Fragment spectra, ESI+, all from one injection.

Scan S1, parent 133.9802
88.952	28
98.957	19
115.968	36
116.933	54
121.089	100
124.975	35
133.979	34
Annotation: Reads as inorganic or metal-containing ion. Observed at 429 s.

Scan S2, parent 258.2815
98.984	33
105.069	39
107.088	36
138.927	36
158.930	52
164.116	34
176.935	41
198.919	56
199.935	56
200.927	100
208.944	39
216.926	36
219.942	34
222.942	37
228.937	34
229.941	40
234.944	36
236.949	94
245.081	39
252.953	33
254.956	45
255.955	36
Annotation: Ion formula probably C16H36NO+. Much of the strong signal is not assigned to this ion. Observed at 401 s.

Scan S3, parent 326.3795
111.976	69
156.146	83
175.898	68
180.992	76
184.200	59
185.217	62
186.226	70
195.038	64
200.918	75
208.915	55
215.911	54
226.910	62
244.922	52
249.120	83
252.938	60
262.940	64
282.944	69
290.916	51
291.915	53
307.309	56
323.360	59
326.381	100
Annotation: Ion formula probably C22H48N+. This scan alone may not settle the call. Much of the strong signal is not assigned to this ion. Observed at 415 s.

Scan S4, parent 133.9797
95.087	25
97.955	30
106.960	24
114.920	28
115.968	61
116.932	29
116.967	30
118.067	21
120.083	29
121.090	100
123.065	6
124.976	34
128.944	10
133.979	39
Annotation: Reads as inorganic or metal-containing ion. This scan alone may not settle the call. Observed at 401 s.

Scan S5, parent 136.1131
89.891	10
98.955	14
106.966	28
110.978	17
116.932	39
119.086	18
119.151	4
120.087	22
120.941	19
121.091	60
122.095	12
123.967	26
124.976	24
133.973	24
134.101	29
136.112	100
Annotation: Ion formula probably C9H14N+. Much of the strong signal is not assigned to this ion. Observed at 400 s.

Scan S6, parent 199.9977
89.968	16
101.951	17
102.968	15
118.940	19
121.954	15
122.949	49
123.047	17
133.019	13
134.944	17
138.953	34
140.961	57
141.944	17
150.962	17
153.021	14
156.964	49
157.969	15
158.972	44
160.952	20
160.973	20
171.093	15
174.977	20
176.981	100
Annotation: Reads as inorganic or metal-containing ion. Observed at 427 s.

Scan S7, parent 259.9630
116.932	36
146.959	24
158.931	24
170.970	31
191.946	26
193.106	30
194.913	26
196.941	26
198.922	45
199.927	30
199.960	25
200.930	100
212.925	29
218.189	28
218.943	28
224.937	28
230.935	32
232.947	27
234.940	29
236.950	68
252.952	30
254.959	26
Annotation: Reads as inorganic or metal-containing ion. Observed at 436 s.

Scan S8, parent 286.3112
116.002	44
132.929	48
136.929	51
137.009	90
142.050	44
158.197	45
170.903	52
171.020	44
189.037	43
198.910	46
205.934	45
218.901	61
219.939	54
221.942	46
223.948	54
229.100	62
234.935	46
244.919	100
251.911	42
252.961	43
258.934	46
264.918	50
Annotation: No formula scored well. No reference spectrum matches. Observed at 392 s.

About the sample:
Source: Homo sapiens
Mass spectrometer: maXis
Preparation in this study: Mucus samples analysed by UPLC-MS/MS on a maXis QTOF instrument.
Study design: Mucus samples from cystic fibrosis patients (paired lung and sinus), non-CF sinusitis patients and healthy controls were profiled by LC-MS/MS. The design allows comparing sample site (lung vs sinus) within patients.
Material: sinus mucus
Title: CF sinusitis samples
